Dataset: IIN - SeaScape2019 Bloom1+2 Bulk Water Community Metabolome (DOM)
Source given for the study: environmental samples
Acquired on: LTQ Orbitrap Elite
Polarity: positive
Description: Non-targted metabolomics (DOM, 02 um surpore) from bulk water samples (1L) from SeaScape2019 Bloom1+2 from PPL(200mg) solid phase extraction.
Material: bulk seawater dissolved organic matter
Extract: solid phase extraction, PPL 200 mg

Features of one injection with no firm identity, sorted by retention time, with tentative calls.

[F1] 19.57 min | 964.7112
916.4401 2
800.0045 1
719.7482 1
688.2083 1
628.6667 2
383.3965 1
341.0182 2
312.3018 2
271.7812 1
262.8606 2
257.7216 1
233.1745 6 C12H25O4+
227.9005 1
222.2433 1
179.9502 1
175.1325 26 C9H19O3+
160.0038 1
159.1382 2
158.1178 3
157.1219 7 C9H17O2+
135.1014 2
117.0907 100 C6H13O2+
115.0750 23 C6H11O2+
101.0964 3
99.0799 10 C6H11O+
97.0649 4 C6H9O+
87.0435 5 C4H7O2+
83.0857 1
81.0697 2
74.9335 1
70.9727 1
59.0488 12 C3H7O+
57.0337 4
Interpretation: [M+NH4]+ of C48H98O17, probably CC(O)COC(C)COC(C)COC(C)COC(C)COC(C)COC(C)COC(C)COC(C)COC(C)COC(C)COC(C)COC(C)COC(C)COC(C)COC(C)CO. Class: Organooxygen compounds.
Structure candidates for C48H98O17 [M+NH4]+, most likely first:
- CC(O)COC(C)COC(C)COC(C)COC(C)COC(C)COC(C)COC(C)COC(C)COC(C)COC(C)COC(C)COC(C)COC(C)COC(C)COC(C)CO (0.74)
- not listed (0.26)

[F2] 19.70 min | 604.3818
555.2224 2
383.1143 1
263.1637 80 C16H23O3+ (piece *CCOC(=O)CCc1cc(C)c(O)c(C(C)(C)C)c1)
219.1376 13 C14H19O2+ (piece *C(=O)CCc1cc(C)c(O)c(C(C)(C)C)c1)
207.1012 81 C12H15O3+
177.1271 100 C12H17O+ (piece *Cc1cc(C)c(O)c(C(C)(C)C)c1)
163.0751 17 C10H11O2+
151.1113 1
149.0240 2
133.0859 2
121.0643 9 C8H9O+
89.0594 2
87.0437 27 C4H7O2+
Interpretation: [M+NH4]+ of C34H50O8, probably Cc1cc(CCC(=O)OCCOCCOCCOC(=O)CCc2cc(C)c(O)c(C(C)(C)C)c2)cc(C(C)(C)C)c1O. Class: Benzene and substituted derivatives.
Structure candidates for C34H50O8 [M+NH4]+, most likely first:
- Cc1cc(CCC(=O)OCCOCCOCCOC(=O)CCc2cc(C)c(O)c(C(C)(C)C)c2)cc(C(C)(C)C)c1O (0.85)
- not listed (0.15)

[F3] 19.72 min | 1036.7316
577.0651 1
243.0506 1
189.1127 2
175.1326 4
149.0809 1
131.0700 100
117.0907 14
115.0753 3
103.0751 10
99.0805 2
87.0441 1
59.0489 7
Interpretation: Low-mass fragments fit 131.0700 C6H11O3+, 117.0907 C6H13O2+, 103.0751 C5H11O2+, 59.0489 C3H7O+.

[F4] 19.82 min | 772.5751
719.1014 1
643.6409 1
639.4113 1
584.7614 1
532.4508 1
512.9113 1
498.4877 1
435.7861 1
424.1821 1
403.4334 1
291.0349 1
262.2975 1
253.2836 1
233.9504 1
233.1745 3
228.9915 1
215.1638 3
187.9047 1
175.1329 5 C9H19O3+
159.1377 3
157.1221 100 C9H17O2+
117.0907 19 C6H13O2+
115.0751 42 C6H11O2+
101.0957 10 C6H13O+
99.0801 43 C6H11O+
97.0644 7 C6H9O+
87.0438 3
85.9715 1
84.9914 1
81.0696 12 C6H9+
75.0435 2
72.1065 1
69.0702 2
60.0087 1
59.0489 18 C3H7O+
57.0332 60 C3H5O+
Interpretation: Likely formula C39H78O13 ([M+NH4]+, ion C39H82NO13+).
Structure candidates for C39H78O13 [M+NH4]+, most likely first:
- C=CCOCC(C)OCC(C)OCC(C)OCC(C)OCC(C)OCC(C)OCC(C)OCC(C)OCC(C)OCC(C)OCC(C)OCC(C)O (in silico) (0.13)
- C=CCOC(C)COC(C)COC(C)COC(C)COC(C)COC(C)COC(C)COC(C)COC(C)COC(C)COC(C)COC(C)CO (in silico) (0.06)
- not listed (0.81)

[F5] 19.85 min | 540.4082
355.1947 6 C15H31O9+ (C12H27N lost)
311.1684 2
267.1438 1
221.1379 1
207.1222 1
177.1119 9 C8H17O4+
175.0971 1
161.0806 15 C7H13O4+
133.0856 31 C6H13O3+
131.0697 2
117.0543 100 C5H9O3+
107.0700 2
103.0386 2
89.0593 22 C4H9O2+
87.0436 1
85.1009 3
71.0851 2
59.0489 3
57.0697 1
Interpretation: [M+NH4]+ of C27H54O9; probably CCCCCCCCCCCCOCCOCCOCCOCCOCCOCCOCC(=O)OC or a near isomer.
Structure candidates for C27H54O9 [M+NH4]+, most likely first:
- CCCCCCCCCCCCOCCOCCOCCOCCOCCOCCOCC(=O)OC (0.76)
- not listed (0.24)

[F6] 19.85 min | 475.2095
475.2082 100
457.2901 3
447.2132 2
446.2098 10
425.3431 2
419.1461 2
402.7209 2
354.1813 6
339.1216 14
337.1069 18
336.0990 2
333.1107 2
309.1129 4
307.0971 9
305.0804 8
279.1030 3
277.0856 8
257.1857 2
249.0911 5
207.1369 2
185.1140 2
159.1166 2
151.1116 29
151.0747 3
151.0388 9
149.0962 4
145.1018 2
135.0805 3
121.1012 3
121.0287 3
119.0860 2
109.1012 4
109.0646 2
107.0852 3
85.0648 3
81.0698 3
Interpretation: Low-mass fragments fit 159.1166 C12H15+, 151.1116 C10H15O+, 149.0962 C10H13O+, 135.0805 C9H11O+, 121.1012 C9H13+, 109.1012 C8H13+, 109.0646 C7H9O+, 107.0852 C8H11+, 85.0648 C5H9O+, 81.0698 C6H9+.

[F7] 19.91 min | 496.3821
311.1695 7 C13H27O8+ (C12H27N lost)
269.1588 1
267.1437 2
223.1162 1
177.1118 8 C8H17O4+
175.0966 2
163.0955 1
161.0806 12 C7H13O4+
133.0857 22 C6H13O3+
131.0697 3
117.0543 100 C5H9O3+
107.0701 2
103.0387 2
89.0594 21 C4H9O2+
87.0437 2
85.1008 2
71.0853 2
59.0489 3
57.0696 2
Interpretation: [M+NH4]+ of C25H50O8; probably CCCCCCCCCCCCOCCOCCOCCOCCOCCOCC(=O)OC or a near isomer.
Structure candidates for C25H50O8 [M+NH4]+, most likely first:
- CCCCCCCCCCCCOCCOCCOCCOCCOCCOCC(=O)OC (0.73)
- not listed (0.27)

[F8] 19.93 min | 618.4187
335.2574 1
291.2313 27 C19H31O2+
273.2216 2
247.2051 22 C17H27O+
209.1184 2
191.1068 2
175.0964 1
165.0905 7 C10H13O2+
163.1116 1
161.0804 14 C7H13O4+
149.0951 2
147.0801 4 C10H11O+
133.0855 3
131.0705 2
121.0644 6 C8H9O+
117.0543 100 C5H9O3+
89.0595 3
87.0437 5 C4H7O2+
85.1009 8 C6H13+
71.0852 7 C5H11+
59.0488 4 C3H7O+
57.0699 1
Interpretation: [M+NH4]+ of C32H56O10; a weak lead is CCCCCCCCCc1ccc(OCCOCCOCCOCCOCCOCCOCCOCC(=O)OC)cc1 or something close to it.
Structure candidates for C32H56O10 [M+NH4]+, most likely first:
- CCCCCCCCCc1ccc(OCCOCCOCCOCCOCCOCCOCCOCC(=O)OC)cc1 (0.35)
- CCCCCCCCCc1ccc(OCCOCCOCCOCCOCCOCCOCCOCCC(=O)O)cc1 (0.07)
- not listed (0.58)

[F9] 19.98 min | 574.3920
574.3867 1 precursor
291.2311 27 C19H31O2+
285.1690 1
247.2048 21 C17H27O+
209.1162 3
191.1053 1
179.0910 1
175.0956 2
165.0904 9 C10H13O2+
163.1105 1
161.0803 11 C7H13O4+
149.0956 1
147.0802 4
135.0800 2
133.0856 3
131.0701 2
121.0643 6 C8H9O+
117.0542 100 C5H9O3+
89.0592 3
87.0435 4
85.1007 6 C6H13+
71.0852 8 C5H11+
59.0488 5 C3H7O+
57.0697 2
Interpretation: [M+NH4]+ of C30H52O9; a weak lead is CCCCCCCCCc1ccc(OCCOCCOCCOCCOCCOCCOCC(=O)OC)cc1 or something close to it. Class: Phenol ethers.
Structure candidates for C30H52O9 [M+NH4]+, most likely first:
- CCCCCCCCCc1ccc(OCCOCCOCCOCCOCCOCCOCC(=O)OC)cc1 (0.41)
- CCCCCCCCCc1ccc(OCCOCCOCCOCCOCCOCCOCCC(=O)O)cc1 (0.19)
- not listed (0.40)

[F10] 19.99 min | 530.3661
291.2317 25 C19H31O2+
247.2054 19 C17H27O+
241.1430 2
209.1171 5 C12H17O3+
179.1062 1
175.0969 1
165.0909 12 C10H13O2+
161.0807 11 C7H13O4+
149.0959 1
147.0804 4
135.0803 2
133.0857 3
131.0701 4
121.0646 7 C8H9O+
117.0544 100 C5H9O3+
89.0594 3
87.0438 4 C4H7O2+
85.1009 6 C6H13+
71.0853 7 C5H11+
59.0489 4 C3H7O+
57.0696 2
Interpretation: [M+NH4]+ of C28H48O8; a weak lead is CCCCCCCCCc1ccc(OCCOCCOCCOCCOCCOCC(=O)OC)cc1 or something close to it.
Structure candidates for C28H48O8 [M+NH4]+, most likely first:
- CCCCCCCCCc1ccc(OCCOCCOCCOCCOCCOCC(=O)OC)cc1 (0.27)
- CCCCCCC(C)(C)c1ccc(OCCOCCOCCOCCOCCOCC(=O)OC)cc1 (in silico) (0.09)
- not listed (0.64)

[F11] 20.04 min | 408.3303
223.1170 35 C9H19O6+ (C12H27N lost)
191.0906 4 C8H15O5+
179.0909 3
163.0961 17 C7H15O4+
161.0806 4
135.0648 4
133.0857 3
117.0542 100 C5H9O3+
103.0748 1
103.0386 2
89.0593 4
87.0437 3
85.1008 3
71.0851 3
59.0487 2
57.0695 2
Interpretation: [M+NH4]+ of C21H42O6; probably methyl 2-[2-[2-(2-dodecoxyethoxy)ethoxy]ethoxy]acetate, CCCCCCCCCCCCOCCOCCOCCOCC(=O)OC or a near isomer. Class: Carboxylic acids and derivatives.
Structure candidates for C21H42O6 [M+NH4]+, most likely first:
- methyl 2-[2-[2-(2-dodecoxyethoxy)ethoxy]ethoxy]acetate, CCCCCCCCCCCCOCCOCCOCCOCC(=O)OC (0.72)
- not listed (0.28)

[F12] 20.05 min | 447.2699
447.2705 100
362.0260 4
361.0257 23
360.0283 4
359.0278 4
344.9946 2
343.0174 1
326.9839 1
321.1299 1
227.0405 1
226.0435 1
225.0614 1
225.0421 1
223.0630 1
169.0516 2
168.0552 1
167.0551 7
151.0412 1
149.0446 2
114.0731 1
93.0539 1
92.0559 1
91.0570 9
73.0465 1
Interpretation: Ion formula C24H40NaO6+; adduct and structure open. Another ion of the same compound would help confirm this.

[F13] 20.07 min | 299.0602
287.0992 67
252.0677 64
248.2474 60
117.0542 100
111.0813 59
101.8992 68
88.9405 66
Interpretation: Ion formula probably C12H16N2O3PS+.

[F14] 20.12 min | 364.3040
359.9982 1
346.2435 2
333.0240 1
332.2584 2
250.1311 1
231.2375 1
190.0310 2
179.0909 31 C7H15O5+ (C12H27N lost)
147.0650 5 C6H11O4+
133.1016 1
119.0857 2
119.0700 2
117.0542 100 C5H9O3+
107.0697 12 C4H11O3+
106.0357 1
103.0387 3
89.0596 4
87.0440 3
85.1008 4
77.9412 1
71.0852 5 C5H11+
70.0961 1
59.0493 4
57.0700 3
Interpretation: [M+NH4]+ of C19H38O5; a weak lead is methyl 2-[2-(2-dodecoxyethoxy)ethoxy]acetate, CCCCCCCCCCCCOCCOCCOCC(=O)OC or something close to it.
Structure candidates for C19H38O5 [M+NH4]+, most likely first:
- methyl 2-[2-(2-dodecoxyethoxy)ethoxy]acetate, CCCCCCCCCCCCOCCOCCOCC(=O)OC (0.54)
- not listed (0.46)

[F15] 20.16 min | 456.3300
456.3331 26 precursor
400.2265 8
337.2351 9
310.2258 5
300.0133 8
267.1461 5
235.1113 9 C17H15O+
230.2097 5
229.1791 100 C13H25O3+
227.1282 17
219.1756 11
165.0916 13
156.1380 80 C9H18NO+
151.1122 5 C10H15O+
149.8270 5
128.9269 5
128.1154 6
121.0650 10 C8H9O+
119.0859 6 C9H11+
117.0542 46 C5H9O3+
98.0962 17
87.0441 15 C4H7O2+
85.1007 7 C6H13+
74.0968 6
71.0855 11 C5H11+
Interpretation: Ion formula probably C25H46NO6+.

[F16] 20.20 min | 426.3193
408.2964 5
374.2530 6
370.1114 6
328.0633 9
276.2355 5
254.1293 6
219.1739 100 C15H23O+
211.1319 6 C12H19O3+
201.9262 5
195.8214 5
183.0047 5
168.8182 5
165.0646 5
149.0967 9 C10H13O+
117.9944 5
117.0542 32 C5H9O3+
107.1224 6
59.0913 5
Interpretation: Ion formula C24H44NO5+; adduct and structure open. This scan alone may not settle the call.
